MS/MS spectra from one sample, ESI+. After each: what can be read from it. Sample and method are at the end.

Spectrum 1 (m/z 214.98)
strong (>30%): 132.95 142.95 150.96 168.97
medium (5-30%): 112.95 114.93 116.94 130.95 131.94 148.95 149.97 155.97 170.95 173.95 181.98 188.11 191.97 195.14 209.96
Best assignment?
Reads as inorganic or metal-containing ion. Estimated probability 0.65. RT 3.5 min.

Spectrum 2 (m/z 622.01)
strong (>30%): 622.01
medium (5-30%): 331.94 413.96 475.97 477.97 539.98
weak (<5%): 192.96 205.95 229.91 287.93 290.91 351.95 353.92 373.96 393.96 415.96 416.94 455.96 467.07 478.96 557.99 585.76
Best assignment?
Reads as inorganic or metal-containing ion. Estimated probability 0.65. RT 3.5 min.

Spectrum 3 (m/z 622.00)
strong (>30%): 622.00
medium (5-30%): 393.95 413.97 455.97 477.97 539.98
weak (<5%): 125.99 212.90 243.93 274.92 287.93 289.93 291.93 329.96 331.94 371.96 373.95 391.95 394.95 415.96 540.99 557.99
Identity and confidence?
Reads as inorganic or metal-containing ion. Estimated probability 0.65. RT 3.5 min.

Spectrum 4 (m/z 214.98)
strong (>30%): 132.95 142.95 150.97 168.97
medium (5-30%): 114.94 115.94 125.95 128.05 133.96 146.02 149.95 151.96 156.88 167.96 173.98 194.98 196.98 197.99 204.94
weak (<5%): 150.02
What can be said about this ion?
Reads as inorganic or metal-containing ion. Estimated probability 0.80. RT 3.5 min.

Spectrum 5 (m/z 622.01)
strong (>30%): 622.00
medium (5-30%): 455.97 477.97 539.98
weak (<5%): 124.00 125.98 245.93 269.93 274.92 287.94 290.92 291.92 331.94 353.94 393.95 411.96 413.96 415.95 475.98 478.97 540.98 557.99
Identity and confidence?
Reads as inorganic or metal-containing ion. Estimated probability 0.65. RT 3.5 min.

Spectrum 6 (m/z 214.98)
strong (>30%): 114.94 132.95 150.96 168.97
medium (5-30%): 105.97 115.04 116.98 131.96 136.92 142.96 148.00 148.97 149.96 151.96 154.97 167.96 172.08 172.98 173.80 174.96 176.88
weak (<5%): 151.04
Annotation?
Reads as inorganic or metal-containing ion. Estimated probability 0.65. RT 3.5 min.

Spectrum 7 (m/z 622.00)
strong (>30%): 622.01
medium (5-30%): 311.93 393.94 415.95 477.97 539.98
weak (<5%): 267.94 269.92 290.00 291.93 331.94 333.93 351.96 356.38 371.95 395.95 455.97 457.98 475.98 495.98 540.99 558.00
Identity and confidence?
Reads as inorganic or metal-containing ion. Estimated probability 0.65. RT 3.6 min.

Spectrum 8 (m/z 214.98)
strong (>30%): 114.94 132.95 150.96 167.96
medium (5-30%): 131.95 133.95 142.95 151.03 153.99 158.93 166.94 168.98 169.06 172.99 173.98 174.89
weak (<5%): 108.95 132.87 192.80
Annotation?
Reads as inorganic or metal-containing ion. Estimated probability 0.65. RT 3.6 min.

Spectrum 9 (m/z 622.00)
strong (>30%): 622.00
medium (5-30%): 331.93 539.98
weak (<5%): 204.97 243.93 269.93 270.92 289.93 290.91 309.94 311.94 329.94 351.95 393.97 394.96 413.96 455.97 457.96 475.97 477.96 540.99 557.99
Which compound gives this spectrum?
Reads as inorganic or metal-containing ion. Estimated probability 0.65. RT 3.6 min.

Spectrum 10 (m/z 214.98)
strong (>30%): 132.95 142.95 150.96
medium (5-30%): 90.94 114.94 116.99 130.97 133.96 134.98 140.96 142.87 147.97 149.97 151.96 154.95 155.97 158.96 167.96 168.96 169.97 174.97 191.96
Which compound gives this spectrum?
Reads as inorganic or metal-containing ion. Estimated probability 0.65. RT 3.6 min.

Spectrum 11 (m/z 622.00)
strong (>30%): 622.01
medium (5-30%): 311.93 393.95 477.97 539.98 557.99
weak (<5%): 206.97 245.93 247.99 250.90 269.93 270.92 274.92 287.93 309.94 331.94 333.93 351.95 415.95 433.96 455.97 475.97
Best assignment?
Reads as inorganic or metal-containing ion. Estimated probability 0.65. RT 3.6 min.

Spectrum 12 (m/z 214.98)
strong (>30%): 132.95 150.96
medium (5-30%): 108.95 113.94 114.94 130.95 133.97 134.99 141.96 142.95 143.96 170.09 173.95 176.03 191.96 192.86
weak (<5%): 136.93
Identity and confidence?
Reads as inorganic or metal-containing ion. Estimated probability 0.65. RT 3.6 min.

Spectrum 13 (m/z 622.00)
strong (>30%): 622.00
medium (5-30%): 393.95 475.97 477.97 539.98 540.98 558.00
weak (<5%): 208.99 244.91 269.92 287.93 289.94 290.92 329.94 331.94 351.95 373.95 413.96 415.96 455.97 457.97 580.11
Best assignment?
Reads as inorganic or metal-containing ion. Estimated probability 0.65. RT 3.6 min.

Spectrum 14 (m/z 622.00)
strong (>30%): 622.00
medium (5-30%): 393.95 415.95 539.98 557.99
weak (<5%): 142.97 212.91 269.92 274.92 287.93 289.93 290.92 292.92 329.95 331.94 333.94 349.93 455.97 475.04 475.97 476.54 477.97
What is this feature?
Reads as inorganic or metal-containing ion. Estimated probability 0.65. RT 3.6 min.

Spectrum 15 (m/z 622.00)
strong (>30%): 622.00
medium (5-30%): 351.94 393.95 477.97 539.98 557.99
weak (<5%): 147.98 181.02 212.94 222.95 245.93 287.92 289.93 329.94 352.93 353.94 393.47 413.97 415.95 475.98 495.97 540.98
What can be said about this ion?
Reads as inorganic or metal-containing ion. Estimated probability 0.65. RT 3.7 min.

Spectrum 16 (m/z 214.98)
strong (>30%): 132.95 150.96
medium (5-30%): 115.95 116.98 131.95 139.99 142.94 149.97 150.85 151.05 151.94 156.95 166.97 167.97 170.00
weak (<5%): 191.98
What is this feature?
Reads as inorganic or metal-containing ion. Estimated probability 0.65. RT 3.7 min.

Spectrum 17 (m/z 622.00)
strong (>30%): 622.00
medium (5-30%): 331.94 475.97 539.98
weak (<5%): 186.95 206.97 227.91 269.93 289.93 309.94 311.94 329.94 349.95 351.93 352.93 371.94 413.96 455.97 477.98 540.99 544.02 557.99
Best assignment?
Reads as inorganic or metal-containing ion. Estimated probability 0.65. RT 3.7 min.

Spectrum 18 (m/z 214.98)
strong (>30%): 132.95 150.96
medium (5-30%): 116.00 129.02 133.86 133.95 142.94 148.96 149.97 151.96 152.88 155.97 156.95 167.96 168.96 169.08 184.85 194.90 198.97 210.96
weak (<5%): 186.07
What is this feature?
Reads as inorganic or metal-containing ion. Estimated probability 0.65. RT 3.7 min.

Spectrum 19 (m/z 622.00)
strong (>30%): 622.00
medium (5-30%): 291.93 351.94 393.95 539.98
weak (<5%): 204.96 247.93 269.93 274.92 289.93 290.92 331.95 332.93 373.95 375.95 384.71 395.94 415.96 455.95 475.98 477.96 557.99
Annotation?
Reads as inorganic or metal-containing ion. Estimated probability 0.65. RT 3.7 min.

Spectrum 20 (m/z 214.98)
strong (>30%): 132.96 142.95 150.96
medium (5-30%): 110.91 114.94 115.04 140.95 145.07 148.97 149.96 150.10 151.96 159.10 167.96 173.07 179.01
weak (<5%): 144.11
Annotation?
Reads as inorganic or metal-containing ion. Estimated probability 0.80. RT 3.7 min.

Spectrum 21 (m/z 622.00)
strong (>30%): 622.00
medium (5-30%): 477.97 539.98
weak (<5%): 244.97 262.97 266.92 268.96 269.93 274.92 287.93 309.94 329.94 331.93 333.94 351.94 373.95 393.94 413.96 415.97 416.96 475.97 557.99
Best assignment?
Reads as inorganic or metal-containing ion. Estimated probability 0.65. RT 3.7 min.

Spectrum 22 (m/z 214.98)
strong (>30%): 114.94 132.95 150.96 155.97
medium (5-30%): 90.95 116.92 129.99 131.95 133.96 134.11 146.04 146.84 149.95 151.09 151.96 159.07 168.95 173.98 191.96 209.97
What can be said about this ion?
Reads as inorganic or metal-containing ion. Estimated probability 0.65. RT 3.7 min.

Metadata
Mass spectrometer: microTOF LC
Run type: blank
Method: microTOF LC
Project: Freshwater Cyanobacteria Crudes and Fractions University of Hawaii at Manoa
Keywords: Freshwater Cyanobacteria
